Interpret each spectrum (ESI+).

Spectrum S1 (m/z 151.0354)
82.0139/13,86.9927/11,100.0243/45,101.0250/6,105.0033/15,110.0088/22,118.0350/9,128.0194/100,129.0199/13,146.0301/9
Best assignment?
Probably not a sample metabolite as such: magnesium adduct ion, MgC5H7N2O2+. Confidence 0.79. tR 16 s.

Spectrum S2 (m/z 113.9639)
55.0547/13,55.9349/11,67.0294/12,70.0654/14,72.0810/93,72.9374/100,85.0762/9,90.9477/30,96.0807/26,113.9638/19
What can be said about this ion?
Probably not a sample metabolite as such: iron adduct ion, FeC2H4NO+. A better scan would help confirm this. Confidence 0.94. tR 16 s.

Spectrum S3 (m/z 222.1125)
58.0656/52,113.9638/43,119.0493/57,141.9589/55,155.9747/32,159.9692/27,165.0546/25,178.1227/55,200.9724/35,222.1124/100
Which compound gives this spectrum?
Ion formula C12H16NO3+; adduct and structure open. tR 17 s.

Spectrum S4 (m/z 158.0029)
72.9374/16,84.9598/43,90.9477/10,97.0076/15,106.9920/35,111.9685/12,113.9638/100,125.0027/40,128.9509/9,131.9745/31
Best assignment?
Reads as inorganic or metal-containing ion. Confidence 0.80. tR 19 s.

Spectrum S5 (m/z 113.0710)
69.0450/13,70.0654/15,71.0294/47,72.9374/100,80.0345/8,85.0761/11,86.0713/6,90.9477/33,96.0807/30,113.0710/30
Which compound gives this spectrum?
Ion formula probably C5H9N2O+. Possibly formed in the source. Much of the strong signal is not assigned to this ion. tR 16 s.

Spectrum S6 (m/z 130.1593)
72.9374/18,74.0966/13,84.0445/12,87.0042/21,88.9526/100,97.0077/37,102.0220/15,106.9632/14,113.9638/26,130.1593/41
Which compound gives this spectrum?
Ion formula probably C8H20N+. Much of the strong signal is not assigned to this ion. tR 17 s.

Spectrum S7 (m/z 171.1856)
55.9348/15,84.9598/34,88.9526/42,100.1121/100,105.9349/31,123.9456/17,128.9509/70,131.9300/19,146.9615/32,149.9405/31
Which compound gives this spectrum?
C10H23N2+; most likely C10H22N2 as [M+H]+. No structure assigned. Much of the strong signal is not assigned to this ion. tR 15 s.

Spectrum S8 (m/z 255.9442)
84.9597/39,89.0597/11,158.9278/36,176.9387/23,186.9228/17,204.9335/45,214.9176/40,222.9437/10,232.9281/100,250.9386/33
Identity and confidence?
Reads as inorganic or metal-containing ion. Confidence 0.80. tR 15 s.

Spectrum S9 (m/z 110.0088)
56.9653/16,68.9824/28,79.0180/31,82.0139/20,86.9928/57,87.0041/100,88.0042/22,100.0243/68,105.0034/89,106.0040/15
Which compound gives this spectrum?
Probably not a sample metabolite as such: magnesium adduct ion, MgC3H4NO2+. Confidence 0.94. tR 15 s.

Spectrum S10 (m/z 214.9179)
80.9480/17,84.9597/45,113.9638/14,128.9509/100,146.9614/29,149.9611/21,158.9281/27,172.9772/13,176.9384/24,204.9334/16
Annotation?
Reads as inorganic or metal-containing ion. Confidence 0.80. tR 17 s.

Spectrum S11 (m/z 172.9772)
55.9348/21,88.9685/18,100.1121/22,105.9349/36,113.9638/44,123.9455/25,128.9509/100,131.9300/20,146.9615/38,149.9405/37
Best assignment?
Reads as inorganic or metal-containing ion. Confidence 0.80. tR 16 s.

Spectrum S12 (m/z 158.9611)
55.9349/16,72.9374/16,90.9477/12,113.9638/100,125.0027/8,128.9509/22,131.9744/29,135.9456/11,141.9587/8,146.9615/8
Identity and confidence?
Reads as inorganic or metal-containing ion. Confidence 0.80. tR 14 s.

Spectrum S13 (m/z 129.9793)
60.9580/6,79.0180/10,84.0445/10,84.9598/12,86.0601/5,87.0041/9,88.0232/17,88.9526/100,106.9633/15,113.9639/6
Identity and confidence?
Probably not a sample metabolite as such: nickel adduct ion, NiC3H6NO+. A better scan would help confirm this. Confidence 0.89. tR 14 s.

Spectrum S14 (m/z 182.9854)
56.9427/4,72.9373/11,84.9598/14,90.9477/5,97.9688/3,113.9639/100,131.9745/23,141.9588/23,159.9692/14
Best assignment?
Reads as inorganic or metal-containing ion. Confidence 0.80. tR 14 s.

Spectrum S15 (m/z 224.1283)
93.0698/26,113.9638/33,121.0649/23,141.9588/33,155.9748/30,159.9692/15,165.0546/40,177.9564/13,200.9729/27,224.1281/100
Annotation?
Ion formula C12H18NO3+; adduct and structure open. A better scan would help confirm this. tR 16 s.

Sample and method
Acquired on: Q Exactive
Run type: blank
Data set: U19 T1000 Serum Untargeted Metabolomics
Keywords: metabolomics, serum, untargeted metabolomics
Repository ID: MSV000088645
